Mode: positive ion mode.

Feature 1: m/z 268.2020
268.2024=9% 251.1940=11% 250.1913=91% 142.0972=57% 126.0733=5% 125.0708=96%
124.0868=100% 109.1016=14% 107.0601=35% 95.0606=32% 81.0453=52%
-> [M+H]+ of C14H25N3O2; best candidate, uncertain: CCCCCCCC(=O)NC(CO)Cc1cnc[nH]1. RT 228 s.
Candidates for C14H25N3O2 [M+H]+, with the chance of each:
  CCCCCCCC(=O)NC(CO)Cc1cnc[nH]1: 0.64
  not listed: 0.36
Assigned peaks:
  268.2024 = precursor
  250.1913 = C14H24N3O+ (loss of H2O)
  142.0972 = C6H12N3O+ (loss of C8H14O)
  125.0708 = C6H9N2O+ (loss of C8H17NO)
  124.0868 = C6H10N3+ (loss of C8H16O2)
  109.1016 = C8H13+ (loss of C6H13N3O2)
  107.0601 = C6H7N2+ (loss of C8H19NO2)
  95.0606 = C5H7N2+ (loss of C9H19NO2)
  81.0453 = C4H5N2+ (loss of C10H21NO2)

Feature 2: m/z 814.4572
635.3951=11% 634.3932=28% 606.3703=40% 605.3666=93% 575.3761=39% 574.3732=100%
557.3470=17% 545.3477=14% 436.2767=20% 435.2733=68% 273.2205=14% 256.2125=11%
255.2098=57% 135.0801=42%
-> Precursor loses C6H12O6 to 634.3932. RT 230 s.

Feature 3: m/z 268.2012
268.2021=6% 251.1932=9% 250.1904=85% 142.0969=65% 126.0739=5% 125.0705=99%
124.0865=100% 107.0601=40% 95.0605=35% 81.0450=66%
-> [M+H]+ of C14H25N3O2; best candidate, uncertain: CCCCCCCC(=O)NC(CO)Cc1cnc[nH]1. RT 232 s.
Candidates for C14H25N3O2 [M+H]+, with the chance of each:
  CCCCCCCC(=O)NC(CO)Cc1cnc[nH]1: 0.64
  not listed: 0.36
Assigned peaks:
  268.2021 = precursor
  250.1904 = C14H24N3O+ (loss of H2O)
  142.0969 = C6H12N3O+ (loss of C8H14O)
  125.0705 = C6H9N2O+ (loss of C8H17NO)
  124.0865 = C6H10N3+ (loss of C8H16O2)
  107.0601 = C6H7N2+ (loss of C8H19NO2)
  95.0605 = C5H7N2+ (loss of C9H19NO2)
  81.0450 = C4H5N2+ (loss of C10H21NO2)

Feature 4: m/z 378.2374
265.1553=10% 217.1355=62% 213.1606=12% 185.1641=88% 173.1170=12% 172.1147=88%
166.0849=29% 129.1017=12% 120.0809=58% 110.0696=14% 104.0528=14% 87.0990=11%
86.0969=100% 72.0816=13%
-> Tentatively Val-Leu-Phe, CC(C)CC(NC(=O)C(N)C(C)C)C(=O)NC(Cc1ccccc1)C(=O)O or a related isomer (C20H31N3O4, [M+H]+). Likely class: Polypeptides. RT 233 s.
Assigned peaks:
  265.1553 = C14H21N2O3+ (loss of C6H11NO)
  213.1606 = C11H21N2O2+ (loss of C9H11NO2)
  185.1641 = C10H21N2O+ (loss of C10H11NO3)
  86.0969 = C5H12N+
  72.0816 = C4H10N+

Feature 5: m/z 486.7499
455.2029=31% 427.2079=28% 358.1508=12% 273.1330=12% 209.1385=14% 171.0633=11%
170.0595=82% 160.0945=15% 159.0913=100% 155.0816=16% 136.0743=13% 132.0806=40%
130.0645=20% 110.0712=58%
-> By mass alone: 159.0913 C10H11N2+, 132.0806 C9H10N+, 130.0645 C9H8N+. RT 234 s.

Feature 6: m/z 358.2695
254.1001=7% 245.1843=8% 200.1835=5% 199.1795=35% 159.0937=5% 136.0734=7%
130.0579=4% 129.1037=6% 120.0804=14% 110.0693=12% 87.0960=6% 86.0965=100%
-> Ion C18H36N3O4+, likely [M+H]+ of C18H35N3O4; structure open. A better scan would help confirm this. RT 234 s.
Candidates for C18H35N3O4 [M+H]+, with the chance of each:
  Leu-leu-leu, CC(C)CC(N)C(=O)NC(CC(C)C)C(=O)NC(CC(C)C)C(=O)O: 0.13
  Ile-Ile-Ile, CCC(C)C(N)C(=O)NC(C(=O)NC(C(=O)O)C(C)CC)C(C)CC: 0.03
  not listed: 0.84
Assigned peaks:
  245.1843 = C12H25N2O3+ (loss of C6H11NO)
  199.1795 = C11H23N2O+ (loss of C7H13NO3)
  86.0965 = C5H12N+

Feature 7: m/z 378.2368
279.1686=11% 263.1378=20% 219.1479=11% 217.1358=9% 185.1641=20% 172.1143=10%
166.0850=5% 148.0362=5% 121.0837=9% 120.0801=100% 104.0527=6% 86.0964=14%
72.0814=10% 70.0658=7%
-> Ion C20H32N3O4+, likely [M+H]+ of C20H31N3O4; structure open. RT 238 s.
Candidates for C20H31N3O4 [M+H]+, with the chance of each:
  Phe-Val-Ile, CCC(C)C(NC(=O)C(NC(=O)C(N)Cc1ccccc1)C(C)C)C(=O)O: 0.05
  Phe-Leu-Val, CC(C)CC(NC(=O)C(N)Cc1ccccc1)C(=O)NC(C(=O)O)C(C)C: 0.05
  Phe-Ile-Val, CCC(C)C(NC(=O)C(N)Cc1ccccc1)C(=O)NC(C(=O)O)C(C)C: 0.04
  not listed: 0.86
Assigned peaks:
  279.1686 = C15H23N2O3+ (loss of C5H9NO)
  263.1378 = C14H19N2O3+ (loss of C6H13NO)
  219.1479 = C13H19N2O+ (loss of C7H13NO3)
  185.1641 = C10H21N2O+ (loss of C10H11NO3)
  166.0850 = C9H12NO2+
  86.0964 = C5H12N+
  72.0814 = C4H10N+
  70.0658 = C4H8N+

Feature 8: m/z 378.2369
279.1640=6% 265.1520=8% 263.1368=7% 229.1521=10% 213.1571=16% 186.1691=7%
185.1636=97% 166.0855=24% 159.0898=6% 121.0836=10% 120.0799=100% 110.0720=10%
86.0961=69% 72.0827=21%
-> Tentatively Val-Ile-Phe, CCC(C)C(NC(=O)C(N)C(C)C)C(=O)NC(Cc1ccccc1)C(=O)O or a related isomer (C20H31N3O4, [M+H]+). Likely class: Polypeptides. RT 239 s.
Candidates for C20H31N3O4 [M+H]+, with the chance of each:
  Val-Leu-Phe, CC(C)CC(NC(=O)C(N)C(C)C)C(=O)NC(Cc1ccccc1)C(=O)O: 0.19
  Val-Ile-Phe, CCC(C)C(NC(=O)C(N)C(C)C)C(=O)NC(Cc1ccccc1)C(=O)O: 0.08
  not listed: 0.73
Assigned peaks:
  185.1636 = C10H21N2O+ (loss of C10H11NO3)
  166.0855 = C9H12NO2+
  110.0720 = C5H8N3+
  86.0961 = C5H12N+

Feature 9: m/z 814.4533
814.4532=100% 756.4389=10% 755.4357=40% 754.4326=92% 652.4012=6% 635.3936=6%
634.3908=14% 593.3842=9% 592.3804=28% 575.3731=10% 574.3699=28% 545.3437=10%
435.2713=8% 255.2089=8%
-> Precursor loses C2H4O2 to 754.4326, C6H12O6 to 634.3908. RT 242 s.

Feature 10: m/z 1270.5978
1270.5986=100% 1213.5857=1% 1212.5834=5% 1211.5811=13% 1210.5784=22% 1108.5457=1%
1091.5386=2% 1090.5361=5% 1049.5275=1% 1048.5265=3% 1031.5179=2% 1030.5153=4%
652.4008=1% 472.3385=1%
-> Ion C58H96NO29+, likely [M+H]+ of C58H95NO29; structure open. Likely class: Steroids and steroid derivatives. RT 243 s.
Candidates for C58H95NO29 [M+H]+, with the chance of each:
  Esculeoside A, CC(=O)OC1CC(COC2OC(CO)C(O)C(O)C2O)CNC12OC1CC3C4CCC5CC(OC6OC(CO)C(OC7OC(CO)C(O)C(OC8OCC(O)C(O)C8O)C7OC7OC(CO)C(O)C(O)C7O)C(O)C6O)CCC5(C)C4CCC3(C)C1C2C: 0.47
  CC(=O)OC1C(OC2OC(CO)C(O)C(O)C2O)C(C)CNC12OC1CC3C4CCC5CC(OC6OC(CO)C(OC7OC(CO)C(O)C(OC8OCC(O)C(O)C8O)C7OC7OC(CO)C(O)C(O)C7O)C(O)C6O)CCC5(C)C4CCC3(C)C1C2C: 0.09
  CC(=O)OC1CC(COC2OC(CO)C(O)C(O)C2O)CNC12OC1CC3C4CCC5CC(OC6OC(CO)C(OC7OC(CO)C(OC8OCC(O)C(O)C8O)C(O)C7OC7OC(CO)C(O)C(O)C7O)C(O)C6O)CCC5(C)C4CCC3(C)C1C2C: 0.09
  CC(=O)OC1CC(COC2OC(CO)C(O)C(O)C2O)CNC12OC1CC3C4CCC5CC(OC6OC(CO)C(OC7OC(CO)C(O)C(O)C7OC7OC(CO)C(O)C(OC8OCC(O)C(O)C8O)C7O)C(O)C6O)CCC5(C)C4CCC3(C)C1C2C: 0.06
  not listed: 0.29
Assigned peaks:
  1270.5986 = precursor
  1210.5784 = C56H92NO27+ (loss of C2H4O2)
  1091.5386 = C56H83O21+ (loss of C2H13NO8)
  1090.5361 = C52H84NO23+ (loss of C6H12O6)
  1048.5265 = C50H82NO22+
  1030.5153 = C50H80NO21+

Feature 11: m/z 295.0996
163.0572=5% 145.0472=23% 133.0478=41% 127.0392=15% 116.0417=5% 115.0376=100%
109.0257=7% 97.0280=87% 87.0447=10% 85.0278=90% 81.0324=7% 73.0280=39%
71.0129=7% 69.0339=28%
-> By mass alone: 127.0392 C6H7O3+, 87.0447 C4H7O2+, 85.0278 C4H5O2+, 73.0280 C3H5O2+, 71.0129 C3H3O2+, 69.0339 C4H5O+. RT 244 s.

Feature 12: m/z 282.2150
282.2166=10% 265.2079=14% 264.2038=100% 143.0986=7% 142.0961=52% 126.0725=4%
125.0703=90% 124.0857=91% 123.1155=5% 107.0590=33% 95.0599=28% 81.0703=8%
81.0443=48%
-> Precursor loses H2O to 264.2038. By mass alone: 81.0703 C6H9+, 81.0443 C4H5N2+. RT 255 s.

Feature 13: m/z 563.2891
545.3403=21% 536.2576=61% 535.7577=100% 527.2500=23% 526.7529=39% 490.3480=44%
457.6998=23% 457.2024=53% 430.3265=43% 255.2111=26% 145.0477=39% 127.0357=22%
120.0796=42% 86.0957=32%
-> By mass alone: 86.0957 C5H12N+. RT 256 s.

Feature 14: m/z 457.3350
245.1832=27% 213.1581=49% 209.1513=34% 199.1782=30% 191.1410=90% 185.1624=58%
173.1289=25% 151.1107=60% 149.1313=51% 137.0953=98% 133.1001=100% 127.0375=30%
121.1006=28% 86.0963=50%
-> By mass alone: 121.1006 C9H13+, 86.0963 C5H12N+. RT 259 s.

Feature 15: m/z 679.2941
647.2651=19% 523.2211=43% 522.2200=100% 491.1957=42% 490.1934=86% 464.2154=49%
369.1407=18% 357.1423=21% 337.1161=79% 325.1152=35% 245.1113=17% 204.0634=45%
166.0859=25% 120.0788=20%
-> [M+H]+ of C35H42N4O10; best candidate, uncertain: Hv-NCC-1, COC(=O)C1C(=O)c2c([nH]c(Cc3[nH]c(C=O)c(C)c3CCO)c2C)C1c1[nH]c(CC2NC(=O)C(C(O)CO)=C2C)c(C)c1CCC(=O)O. Likely class: Tetrapyrroles and derivatives. RT 260 s.
Candidates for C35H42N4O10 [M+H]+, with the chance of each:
  Hv-NCC-1, COC(=O)C1C(=O)c2c([nH]c(Cc3[nH]c(C=O)c(C)c3CCO)c2C)C1c1[nH]c(CC2NC(=O)C(C(O)CO)=C2C)c(C)c1CCC(=O)O: 0.65
  not listed: 0.35
Assigned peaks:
  490.1934 = C24H30N2O9+•
  464.2154 = C26H30N3O5+
  369.1407 = C15H21N4O7+
  357.1423 = C19H21N2O5+
  337.1161 = C19H17N2O4+
  166.0859 = C9H12NO2+

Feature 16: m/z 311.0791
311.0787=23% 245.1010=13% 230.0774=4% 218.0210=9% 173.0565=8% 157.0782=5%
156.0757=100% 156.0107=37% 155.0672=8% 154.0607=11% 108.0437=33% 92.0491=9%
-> [M+H]+ of C12H14N4O4S, probably Sulfadimethoxine, COc1cc(NS(=O)(=O)c2ccc(N)cc2)nc(OC)n1. Likely class: Benzene and substituted derivatives. RT 261 s.
Candidates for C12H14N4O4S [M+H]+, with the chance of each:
  Sulfadimethoxine, COc1cc(NS(=O)(=O)c2ccc(N)cc2)nc(OC)n1: 0.79
  sulphamoprine, COc1cc(OC)nc(NS(=O)(=O)c2ccc(N)cc2)n1: 0.09
  Sulfadoxine, COc1ncnc(NS(=O)(=O)c2ccc(N)cc2)c1OC: 0.05
  not listed: 0.07
Assigned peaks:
  311.0787 = precursor
  156.0757 = C6H10N3O2+ (loss of C6H5NO2S)
  156.0107 = C6H6NO2S+ (loss of C6H9N3O2)
  154.0607 = C6H8N3O2+ (loss of C6H7NO2S)
  108.0437 = C6H6NO+
  92.0491 = C6H6N+

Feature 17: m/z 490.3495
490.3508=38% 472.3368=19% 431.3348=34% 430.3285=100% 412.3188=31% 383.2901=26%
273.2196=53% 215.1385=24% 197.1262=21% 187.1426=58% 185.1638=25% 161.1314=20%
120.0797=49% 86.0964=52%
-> Precursor loses H2O to 472.3368, C2H4O2 to 430.3285. By mass alone: 161.1314 C12H17+, 86.0964 C5H12N+. RT 264 s.

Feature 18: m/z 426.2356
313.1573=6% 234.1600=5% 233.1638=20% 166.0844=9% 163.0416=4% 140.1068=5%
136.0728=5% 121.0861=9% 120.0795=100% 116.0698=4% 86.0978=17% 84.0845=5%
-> By mass alone: 140.1068 C8H14NO+, 121.0861 C5H13O3+. RT 264 s.

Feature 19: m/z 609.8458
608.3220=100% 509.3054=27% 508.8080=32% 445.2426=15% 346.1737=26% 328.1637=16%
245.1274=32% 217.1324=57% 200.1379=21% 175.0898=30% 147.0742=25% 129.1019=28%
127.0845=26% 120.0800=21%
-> Unassigned. RT 266 s.

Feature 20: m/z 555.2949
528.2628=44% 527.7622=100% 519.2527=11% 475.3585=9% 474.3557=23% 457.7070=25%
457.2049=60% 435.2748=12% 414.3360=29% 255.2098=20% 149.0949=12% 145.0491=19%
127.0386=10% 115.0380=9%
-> By mass alone: 115.0380 C5H7O3+. RT 272 s.

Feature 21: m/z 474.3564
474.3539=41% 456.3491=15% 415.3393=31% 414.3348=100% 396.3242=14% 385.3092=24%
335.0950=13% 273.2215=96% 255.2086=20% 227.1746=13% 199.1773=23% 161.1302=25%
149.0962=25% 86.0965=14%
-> Precursor loses C2H4O2 to 414.3348. By mass alone: 149.0962 C10H13O+, 86.0965 C5H12N+. RT 273 s.

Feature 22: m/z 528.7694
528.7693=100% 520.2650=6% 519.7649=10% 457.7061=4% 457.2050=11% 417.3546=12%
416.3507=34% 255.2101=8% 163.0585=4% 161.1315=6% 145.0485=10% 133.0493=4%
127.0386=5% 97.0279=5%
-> By mass alone: 161.1315 C12H17+. RT 274 s.

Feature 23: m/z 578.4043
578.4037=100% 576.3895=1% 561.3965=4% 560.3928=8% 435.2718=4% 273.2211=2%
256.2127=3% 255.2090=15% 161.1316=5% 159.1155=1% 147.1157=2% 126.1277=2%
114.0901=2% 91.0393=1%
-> Likely CC1CCC2(NC1)OC1CC3C4CCC5CC(OC6OC(CO)C(O)C(O)C6O)CCC5(C)C4CCC3(C)C1C2C or a close isomer (C33H55NO7, [M+H]+). Likely class: Steroids and steroid derivatives. RT 275 s.
Candidates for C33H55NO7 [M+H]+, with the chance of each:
  CC1CCC2(NC1)OC1CC3C4CCC5CC(OC6OC(CO)C(O)C(O)C6O)CCC5(C)C4CCC3(C)C1C2C: 0.71
  not listed: 0.29
Assigned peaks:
  578.4037 = precursor
  560.3928 = C33H54NO6+ (loss of H2O)
  435.2718 = C25H39O6+ (loss of C8H17NO)
  273.2211 = C19H29O+
  255.2090 = C19H27+
  161.1316 = C12H17+
  147.1157 = C11H15+
  126.1277 = C8H16N+
  91.0393 = C3H7O3+

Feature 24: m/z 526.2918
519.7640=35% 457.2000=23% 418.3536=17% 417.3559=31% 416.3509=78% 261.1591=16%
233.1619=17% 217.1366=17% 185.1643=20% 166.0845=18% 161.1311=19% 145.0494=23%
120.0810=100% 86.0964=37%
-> By mass alone: 86.0964 C5H12N+. RT 276 s.

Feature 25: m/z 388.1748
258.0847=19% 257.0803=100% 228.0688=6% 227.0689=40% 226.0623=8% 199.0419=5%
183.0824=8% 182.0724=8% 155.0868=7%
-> Ion C21H26NO6+, likely [M+NH4]+ of C21H22O6; structure open. RT 281 s.
Assigned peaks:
  257.0803 = C15H13O4+ (loss of C6H13NO2)
  227.0689 = C14H11O3+ (loss of C7H15NO3)

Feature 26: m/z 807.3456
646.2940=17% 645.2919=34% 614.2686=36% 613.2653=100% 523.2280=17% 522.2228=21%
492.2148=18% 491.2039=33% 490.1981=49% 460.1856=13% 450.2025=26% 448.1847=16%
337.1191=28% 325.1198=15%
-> Tentatively C=CC1=C(C)C(Cc2[nH]c(C3c4[nH]c(Cc5[nH]c(C=O)c(C)c5CCOC5OC(CO)C(O)C(O)C5O)c(C)c4C(=O)C3C(=O)OC)c(CCC(=O)O)c2C)NC1=O or a related isomer (C41H50N4O13, [M+H]+). Likely class: Tetrapyrroles and derivatives. RT 288 s.
Candidates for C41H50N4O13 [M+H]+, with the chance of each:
  C=CC1=C(C)C(Cc2[nH]c(C3c4[nH]c(Cc5[nH]c(C=O)c(C)c5CCOC5OC(CO)C(O)C(O)C5O)c(C)c4C(=O)C3C(=O)OC)c(CCC(=O)O)c2C)NC1=O: 0.50
  not listed: 0.50
Assigned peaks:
  646.2940 = C32H44N3O11+ (loss of C9H7NO2)
  645.2919 = C35H41N4O8+ (loss of C6H10O5)
  523.2280 = C25H35N2O10+
  522.2228 = C28H32N3O7+
  460.1856 = C26H26N3O5+
  450.2025 = C25H28N3O5+
  448.1847 = C25H26N3O5+
  325.1198 = C21H15N3O+•

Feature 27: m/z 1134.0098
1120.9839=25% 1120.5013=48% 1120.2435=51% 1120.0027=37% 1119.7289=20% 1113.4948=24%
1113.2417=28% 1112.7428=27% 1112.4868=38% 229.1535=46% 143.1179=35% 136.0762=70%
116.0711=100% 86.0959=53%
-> By mass alone: 143.1179 C7H15N2O+, 136.0762 C8H10NO+, 116.0711 C5H10NO2+, 86.0959 C5H12N+. RT 303 s.

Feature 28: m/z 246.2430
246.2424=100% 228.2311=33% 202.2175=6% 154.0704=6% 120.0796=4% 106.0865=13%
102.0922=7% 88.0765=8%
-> Ion formula C14H32NO2+; adduct and structure open. A better scan would help confirm this. RT 304 s.
Assigned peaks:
  246.2424 = precursor
  228.2311 = C14H30NO+ (loss of H2O)

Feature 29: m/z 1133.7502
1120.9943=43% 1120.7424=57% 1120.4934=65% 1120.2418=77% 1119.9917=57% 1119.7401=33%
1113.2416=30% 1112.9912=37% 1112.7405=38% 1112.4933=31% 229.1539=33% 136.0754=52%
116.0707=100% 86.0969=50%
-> By mass alone: 116.0707 C5H10NO2+, 86.0969 C5H12N+. RT 306 s.

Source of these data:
Source given for the study: food metagenome
Acquired on: maXis
Study design: Grain, plant, animal-feed and complex food samples from the Global FoodOmics project were profiled by untargeted LC-MS/MS. The design is a survey of many different foods with no intervention.
Preparation in this study: Ethanol extraction of food samples; C18 reversed-phase UHPLC, Bruker maXis Impact QTOF, positive-mode data-dependent LC-MS/MS.
This injection: food description: tomato; material: Tomatoes_canned_low_sodium; method: C18 RP-UHPLC, positive mode LC-MS/MS, Bruker maXis Impact; extract: ethanol
Study: GFOP - Food - Plate22 grain complex
MassIVE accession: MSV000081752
